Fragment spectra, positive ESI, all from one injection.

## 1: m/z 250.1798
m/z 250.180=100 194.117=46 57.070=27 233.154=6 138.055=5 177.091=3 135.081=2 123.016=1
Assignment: [M+H]+ of C15H23NO2; best candidate, uncertain: 3,5-ditert-butyl-4-hydroxybenzamide, CC(C)(C)c1cc(C(N)=O)cc(C(C)(C)C)c1O. Likely class: Benzene and substituted derivatives. Confidence 0.61. Elutes at 5.0 min.
Peak assignments: 250.180 C15H24NO2+ precursor | 233.154 C15H21O2+ loss of NH3 | 194.117 C11H16NO2+ loss of C4H8 | 177.091 C11H13O2+ loss of C4H11N | 138.055 C7H8NO2+ | 135.081 C9H11O+ | 57.070 C4H9+
Chance of each structure for C15H23NO2 [M+H]+: 3,5-ditert-butyl-4-hydroxybenzamide, CC(C)(C)c1cc(C(N)=O)cc(C(C)(C)C)c1O 61% | 2,3-ditert-butyl-4-hydroxybenzamide, CC(C)(C)c1c(O)ccc(C(N)=O)c1C(C)(C)C 4% | none of these 35%

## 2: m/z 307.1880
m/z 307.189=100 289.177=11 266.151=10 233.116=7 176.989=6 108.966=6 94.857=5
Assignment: Ion formula probably C16H28NaO4+. This scan alone may not settle the call. Elutes at 5.2 min.

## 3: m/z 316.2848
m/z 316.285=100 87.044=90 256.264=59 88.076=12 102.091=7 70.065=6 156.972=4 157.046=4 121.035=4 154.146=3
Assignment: [M+H]+ of C18H37NO3; a weak lead is 2-[dodecyl(2-hydroxyethyl)amino]ethyl acetate, CCCCCCCCCCCCN(CCO)CCOC(C)=O or something close to it. Confidence 0.51. Elutes at 5.4 min.
Peak assignments: 316.285 C18H38NO3+ precursor | 256.264 C16H34NO+ loss of C2H4O2 | 102.091 C5H12NO+ | 88.076 C4H10NO+ | 87.044 C4H7O2+ | 70.065 C4H8N+
Chance of each structure for C18H37NO3 [M+H]+: 2-[dodecyl(2-hydroxyethyl)amino]ethyl acetate, CCCCCCCCCCCCN(CCO)CCOC(C)=O 35% | none of these 65%

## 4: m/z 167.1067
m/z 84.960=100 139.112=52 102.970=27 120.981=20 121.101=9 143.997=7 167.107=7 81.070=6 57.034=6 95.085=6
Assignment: The ion is C10H15O2+. Much of the strong signal is not assigned to this ion. Elutes at 5.4 min.

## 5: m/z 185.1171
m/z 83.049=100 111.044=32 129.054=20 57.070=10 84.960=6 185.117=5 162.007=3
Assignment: C10H17O3+; most likely C10H16O3 as [M+H]+. No structure assigned. Confidence 0.75. Elutes at 4.7 min.
Peak assignments: 185.117 C10H17O3+ precursor | 129.054 C6H9O3+ loss of C4H8 | 111.044 C6H7O2+ loss of C4H10O | 83.049 C5H7O+ | 57.070 C4H9+

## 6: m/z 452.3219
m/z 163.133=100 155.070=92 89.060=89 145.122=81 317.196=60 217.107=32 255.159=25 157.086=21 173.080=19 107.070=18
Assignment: [M+NH4]+ of C22H42O8, probably Bis[2-(2-butoxyethoxy)ethyl] hexandioate, CCCCOCCOCCOC(=O)CCCCC(=O)OCCOCCOCCCC. Confidence 0.71. Elutes at 6.4 min.
Peak assignments: 217.107 C10H17O5+ | 173.080 C8H13O4+ | 163.133 C8H19O3+ | 157.086 C8H13O3+ | 155.070 C8H11O3+ | 145.122 C8H17O2+ | 107.070 C4H11O3+ | 89.060 C4H9O2+
Chance of each structure for C22H42O8 [M+NH4]+: Bis[2-(2-butoxyethoxy)ethyl] hexandioate, CCCCOCCOCCOC(=O)CCCCC(=O)OCCOCCOCCCC 71% | bis[2-(2-butoxyethoxy)ethyl] 2-propylpropanedioate, CCCCOCCOCCOC(=O)C(CCC)C(=O)OCCOCCOCCCC 3% | none of these 26%

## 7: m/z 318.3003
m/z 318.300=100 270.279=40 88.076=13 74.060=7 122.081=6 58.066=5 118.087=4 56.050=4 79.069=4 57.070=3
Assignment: [M+H]+ of C18H39NO3; a weak lead is N,N-bis(2-hydroxyethyl)tetradecan-1-amine oxide, CCCCCCCCCCCCCC[N+]([O-])(CCO)CCO or something close to it. Likely class: Organonitrogen compounds. Confidence 0.68. Elutes at 5.8 min.
Peak assignments: 318.300 C18H40NO3+ precursor | 270.279 C17H36NO+ loss of CH4O2 | 122.081 C4H12NO3+ | 118.087 C5H12NO2+ | 88.076 C4H10NO+ | 74.060 C3H8NO+ | 58.066 C3H8N+ | 57.070 C4H9+ | 56.050 C3H6N+
Chance of each structure for C18H39NO3 [M+H]+: N,N-bis(2-hydroxyethyl)tetradecan-1-amine oxide, CCCCCCCCCCCCCC[N+]([O-])(CCO)CCO 68% | none of these 32%

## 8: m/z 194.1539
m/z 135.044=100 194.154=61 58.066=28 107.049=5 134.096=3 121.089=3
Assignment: The ion is C12H20NO+. Elutes at 4.6 min.

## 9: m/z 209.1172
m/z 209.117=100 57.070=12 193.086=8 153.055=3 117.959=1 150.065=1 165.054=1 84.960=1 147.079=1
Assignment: C12H17O3+; most likely C12H16O3 as [M+H]+. No structure assigned. Confidence 0.85. Elutes at 5.8 min.
Peak assignments: 209.117 C12H17O3+ precursor | 193.086 C11H13O3+ loss of CH4 | 165.054 C9H9O3+ loss of C3H8 | 153.055 C8H9O3+ loss of C4H8 | 147.079 C10H11O+ loss of C2H6O2 | 57.070 C4H9+

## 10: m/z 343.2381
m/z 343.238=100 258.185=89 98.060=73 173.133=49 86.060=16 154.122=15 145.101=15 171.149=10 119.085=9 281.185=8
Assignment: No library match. Candidate ion formulas, none certain: C21H31N2O2+ 0.89. Top candidate: [M+H]+ of C21H30N2O2. Assuming C21H31N2O2+: main product ions: 258.185 C17H24NO+, 173.133 C13H17+, 171.149 C9H19N2O+, 154.122 C9H16NO+, 145.101 C11H13+, 119.085 C9H11+, 98.060 C5H8NO+, 86.060 C4H8NO+. Elutes at 4.8 min.

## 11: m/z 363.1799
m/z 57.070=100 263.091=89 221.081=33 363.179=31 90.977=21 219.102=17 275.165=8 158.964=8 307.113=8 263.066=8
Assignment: C20H27O6+; most likely C20H26O6 as [M+H]+. No structure assigned. Confidence 0.87. Elutes at 5.7 min.
Peak assignments: 363.179 C20H27O6+ precursor | 275.165 C17H23O3+ loss of C3H4O3 | 263.091 C14H15O5+ | 221.081 C12H13O4+ | 219.102 C13H15O3+ | 57.070 C4H9+

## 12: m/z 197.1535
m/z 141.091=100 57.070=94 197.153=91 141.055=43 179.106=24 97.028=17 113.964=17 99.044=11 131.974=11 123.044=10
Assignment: C12H21O2+; most likely C12H20O2 as [M+H]+. No structure assigned. This scan alone may not settle the call. Confidence 0.90. Elutes at 5.8 min.
Peak assignments: 197.153 C12H21O2+ precursor | 141.091 C8H13O2+ loss of C4H8 | 99.044 C5H7O2+ loss of C7H14 | 97.028 C5H5O2+ | 57.070 C4H9+
Chance of each structure for C12H20O2 [M+H]+: 2-tert-butyl-5,5-dimethylcyclohexane-1,3-dione, CC1(C)CC(=O)C(C(C)(C)C)C(=O)C1 40% | 5,5-dimethyl-3-(2-methylpropoxy)cyclohex-2-en-1-one, CC(C)COC1=CC(=O)CC(C)(C)C1 5% | none of these 55%

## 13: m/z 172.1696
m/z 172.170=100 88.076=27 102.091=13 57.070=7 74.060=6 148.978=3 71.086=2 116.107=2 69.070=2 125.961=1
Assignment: [M+H]+ of C10H21NO, probably Decanamide, CCCCCCCCCC(N)=O. Likely class: Fatty Acyls. Confidence 0.74. Elutes at 5.1 min.
Peak assignments: 172.170 C10H22NO+ precursor | 116.107 C6H14NO+ loss of C4H8 | 102.091 C5H12NO+ loss of C5H10 | 88.076 C4H10NO+ loss of C6H12 | 74.060 C3H8NO+ loss of C7H14 | 71.086 C5H11+ | 69.070 C5H9+ | 57.070 C4H9+
Chance of each structure for C10H21NO [M+H]+: Decanamide, CCCCCCCCCC(N)=O 74% | none of these 26%

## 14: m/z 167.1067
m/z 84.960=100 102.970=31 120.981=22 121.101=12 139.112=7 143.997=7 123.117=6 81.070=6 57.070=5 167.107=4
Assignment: The ion is C10H15O2+. Much of the strong signal is not assigned to this ion. Elutes at 4.7 min.

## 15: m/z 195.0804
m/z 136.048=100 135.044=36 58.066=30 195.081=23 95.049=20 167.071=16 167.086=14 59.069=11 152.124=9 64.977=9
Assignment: The ion is C14H11O+. May be an in-source fragment. Elutes at 6.3 min.

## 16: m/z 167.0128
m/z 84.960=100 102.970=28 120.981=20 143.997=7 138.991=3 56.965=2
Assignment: Likely inorganic or metal-containing ion. Confidence 0.80. Elutes at 4.7 min.

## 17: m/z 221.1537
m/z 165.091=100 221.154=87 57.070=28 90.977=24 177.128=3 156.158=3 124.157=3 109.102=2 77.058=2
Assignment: C14H21O2+; most likely C14H20O2 as [M+H]+. No structure assigned. Confidence 0.85. Elutes at 5.5 min.
Peak assignments: 221.154 C14H21O2+ precursor | 165.091 C10H13O2+ loss of C4H8 | 57.070 C4H9+
Chance of each structure for C14H20O2 [M+H]+: 2,6-Di-tert-butyl-1,4-benzoquinone, CC(C)(C)C1=CC(=O)C=C(C(C)(C)C)C1=O 33% | 2,2,5,7,8-Pentamethyl-6-chromanol, Cc1c(C)c2c(c(C)c1O)CCC(C)(C)O2 21% | CC(C)(C)C1=CC(=O)C(C(C)(C)C)=CC1=O 11% | 3,5-Di-tert-butyl-o-benzoquinone, CC(C)(C)C1=CC(=O)C(=O)C(C(C)(C)C)=C1 6% | none of these 29%

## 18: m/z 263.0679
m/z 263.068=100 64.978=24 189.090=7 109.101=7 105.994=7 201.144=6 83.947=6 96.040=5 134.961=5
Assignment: Ion formula probably C15H12NaO3+. Another ion of the same compound would help confirm this. Elutes at 5.2 min.

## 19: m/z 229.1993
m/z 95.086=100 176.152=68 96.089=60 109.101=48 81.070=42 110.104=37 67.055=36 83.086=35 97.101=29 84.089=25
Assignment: The ion is C13H26NO2+. The selected precursor is its M+1 isotope peak. Confidence 0.98. Elutes at 4.8 min.

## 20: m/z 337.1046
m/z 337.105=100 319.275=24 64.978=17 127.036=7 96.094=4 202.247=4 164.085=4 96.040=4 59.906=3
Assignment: Ion formula probably C18H18NaO5+. This scan alone may not settle the call. Elutes at 5.5 min.

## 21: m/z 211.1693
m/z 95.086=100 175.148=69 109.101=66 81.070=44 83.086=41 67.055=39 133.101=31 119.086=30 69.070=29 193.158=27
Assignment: Likely the lipid FA 13:1;O (C13H24O3, [M+H-H2O]+). Confidence 0.74. Elutes at 4.7 min.
Peak assignments: 193.158 C13H21O+ loss of H2O | 175.148 C13H19+ loss of 2 H2O | 133.101 C10H13+ loss of C3H10O2 | 109.101 C8H13+ | 95.086 C7H11+ | 83.086 C6H11+ | 81.070 C6H9+ | 69.070 C5H9+ | 67.055 C5H7+

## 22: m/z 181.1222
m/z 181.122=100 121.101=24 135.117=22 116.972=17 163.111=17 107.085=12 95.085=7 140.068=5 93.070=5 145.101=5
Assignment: [M+H]+ of C11H16O2, probably Dihydroactinidiolide, CC1(C)CCCC2(C)OC(=O)C=C12. Confidence 0.73. Elutes at 4.4 min.
Peak assignments: 181.122 C11H17O2+ precursor | 163.111 C11H15O+ loss of H2O | 145.101 C11H13+ loss of 2 H2O | 135.117 C10H15+ loss of CH2O2 | 121.101 C9H13+ loss of C2H4O2 | 107.085 C8H11+ loss of C3H6O2 | 95.085 C7H11+ loss of C4H6O2 | 93.070 C7H9+ loss of C4H8O2
Chance of each structure for C11H16O2 [M+H]+: Dihydroactinidiolide, CC1(C)CCCC2(C)OC(=O)C=C12 73% | none of these 27%

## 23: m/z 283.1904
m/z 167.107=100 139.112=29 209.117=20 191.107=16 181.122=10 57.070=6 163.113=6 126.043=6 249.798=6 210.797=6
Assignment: C16H27O4+; most likely C16H26O4 as [M+H]+. No structure assigned. Confidence 0.87. Elutes at 5.4 min.
Peak assignments: 209.117 C12H17O3+ loss of C4H10O | 181.122 C11H17O2+ | 167.107 C10H15O2+ | 139.112 C9H15O+ | 57.070 C4H9+

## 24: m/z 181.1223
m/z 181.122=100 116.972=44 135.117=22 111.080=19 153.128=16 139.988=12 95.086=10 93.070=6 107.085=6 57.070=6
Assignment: The ion is C11H17O2+. Confidence 0.97. Elutes at 5.3 min.
Peak assignments: 181.122 C11H17O2+ precursor | 153.128 C10H17O+ loss of CO | 135.117 C10H15+ loss of CH2O2 | 111.080 C7H11O+ loss of C4H6O | 107.085 C8H11+ loss of C3H6O2 | 95.086 C7H11+ loss of C4H6O2 | 93.070 C7H9+ loss of C4H8O2 | 57.070 C4H9+

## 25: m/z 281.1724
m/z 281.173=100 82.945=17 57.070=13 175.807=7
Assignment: Ion formula probably C14H26NaO4+. Elutes at 6.5 min.

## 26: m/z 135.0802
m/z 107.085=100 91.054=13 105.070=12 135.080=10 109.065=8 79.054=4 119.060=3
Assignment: C9H11O+; most likely C9H10O as [M+H]+. No structure assigned. Likely class: Benzene and substituted derivatives. Confidence 0.88. Elutes at 5.5 min.
Peak assignments: 135.080 C9H11O+ precursor | 109.065 C7H9O+ loss of C2H2 | 107.085 C8H11+ loss of CO | 105.070 C8H9+ loss of CH2O | 91.054 C7H7+ loss of C2H4O | 79.054 C6H7+ loss of C3H4O
Chance of each structure for C9H10O [M+H]+: 3,4-Dimethylbenzaldehyde, Cc1ccc(C=O)cc1C 15% | 2,4-Dimethylbenzaldehyde, Cc1ccc(C=O)c(C)c1 7% | 3,5-Dimethylbenzaldehyde, Cc1cc(C)cc(C=O)c1 4% | none of these 74%

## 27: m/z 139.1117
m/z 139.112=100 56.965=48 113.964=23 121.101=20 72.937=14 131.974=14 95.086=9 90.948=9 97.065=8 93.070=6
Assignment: The ion is C9H15O+. Elutes at 5.5 min.

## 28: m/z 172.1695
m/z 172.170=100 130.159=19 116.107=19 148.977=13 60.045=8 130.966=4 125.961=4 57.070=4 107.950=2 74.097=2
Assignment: [M+H]+ of C10H21NO; best candidate, uncertain: N,N-Dibutylacetamide, CCCCN(CCCC)C(C)=O. Confidence 0.67. Elutes at 4.8 min.
Peak assignments: 172.170 C10H22NO+ precursor | 130.159 C8H20N+ loss of C2H2O | 116.107 C6H14NO+ loss of C4H8 | 74.097 C4H12N+ loss of C6H10O | 60.045 C2H6NO+ | 57.070 C4H9+
Chance of each structure for C10H21NO [M+H]+: N,N-Dibutylacetamide, CCCCN(CCCC)C(C)=O 67% | none of these 33%

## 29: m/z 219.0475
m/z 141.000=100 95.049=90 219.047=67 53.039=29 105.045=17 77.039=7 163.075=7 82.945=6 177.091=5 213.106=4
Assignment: [M+H]+ of C12H10O2S, probably Diphenylsulfone, O=S(=O)(c1ccccc1)c1ccccc1. Likely class: Benzene and substituted derivatives. Confidence 0.89. Elutes at 4.8 min.
Peak assignments: 219.047 C12H11O2S+ precursor | 141.000 C6H5O2S+ loss of C6H6 | 95.049 C6H7O+ | 77.039 C6H5+ phenyl | 53.039 C4H5+
Chance of each structure for C12H10O2S [M+H]+: Diphenylsulfone, O=S(=O)(c1ccccc1)c1ccccc1 89% | none of these 11%

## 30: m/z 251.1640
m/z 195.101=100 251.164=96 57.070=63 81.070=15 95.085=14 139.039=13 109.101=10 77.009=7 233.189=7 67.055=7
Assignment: [M+H]+ of C15H22O3; best candidate, uncertain: 3,5-Di-Tert-Butyl-4-Hydroxybenzoic Acid, CC(C)(C)c1cc(C(=O)O)cc(C(C)(C)C)c1O. Likely class: Benzene and substituted derivatives. Confidence 0.69. Elutes at 5.6 min.
Peak assignments: 251.164 C15H23O3+ precursor | 195.101 C11H15O3+ loss of C4H8 | 139.039 C7H7O3+ | 109.101 C8H13+ | 95.085 C7H11+ | 81.070 C6H9+ | 67.055 C5H7+ | 57.070 C4H9+
Chance of each structure for C15H22O3 [M+H]+: 3,5-Di-Tert-Butyl-4-Hydroxybenzoic Acid, CC(C)(C)c1cc(C(=O)O)cc(C(C)(C)C)c1O 69% | none of these 31%

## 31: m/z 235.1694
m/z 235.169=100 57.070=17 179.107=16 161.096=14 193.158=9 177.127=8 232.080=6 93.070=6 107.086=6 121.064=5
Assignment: C15H23O2+; most likely C15H22O2 as [M+H]+. No structure assigned. Confidence 0.70. Elutes at 6.2 min.
Peak assignments: 235.169 C15H23O2+ precursor | 193.158 C13H21O+ loss of C2H2O | 179.107 C11H15O2+ loss of C4H8 | 177.127 C12H17O+ loss of C3H6O | 161.096 C11H13O+ loss of C4H10O | 121.064 C8H9O+ | 107.086 C8H11+ | 93.070 C7H9+ | 57.070 C4H9+

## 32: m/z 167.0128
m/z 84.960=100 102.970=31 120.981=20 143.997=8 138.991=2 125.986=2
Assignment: Likely inorganic or metal-containing ion. Confidence 0.80. Elutes at 5.1 min.

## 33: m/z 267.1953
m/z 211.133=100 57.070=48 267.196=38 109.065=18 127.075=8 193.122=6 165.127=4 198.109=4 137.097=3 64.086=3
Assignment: C16H27O3+; most likely C16H26O3 as [M+H]+. No structure assigned. Confidence 0.72. Elutes at 5.8 min.
Peak assignments: 267.196 C16H27O3+ precursor | 211.133 C12H19O3+ loss of C4H8 | 193.122 C12H17O2+ loss of C4H10O | 165.127 C11H17O+ | 127.075 C7H11O2+ | 109.065 C7H9O+ | 57.070 C4H9+

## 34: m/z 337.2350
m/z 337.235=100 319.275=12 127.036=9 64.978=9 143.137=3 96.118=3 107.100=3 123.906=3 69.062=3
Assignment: Ion formula probably C18H34NaO4+. This scan alone may not settle the call. Elutes at 5.5 min.

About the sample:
Source given for the study: environmental samples
MS platform: Q Exactive
Study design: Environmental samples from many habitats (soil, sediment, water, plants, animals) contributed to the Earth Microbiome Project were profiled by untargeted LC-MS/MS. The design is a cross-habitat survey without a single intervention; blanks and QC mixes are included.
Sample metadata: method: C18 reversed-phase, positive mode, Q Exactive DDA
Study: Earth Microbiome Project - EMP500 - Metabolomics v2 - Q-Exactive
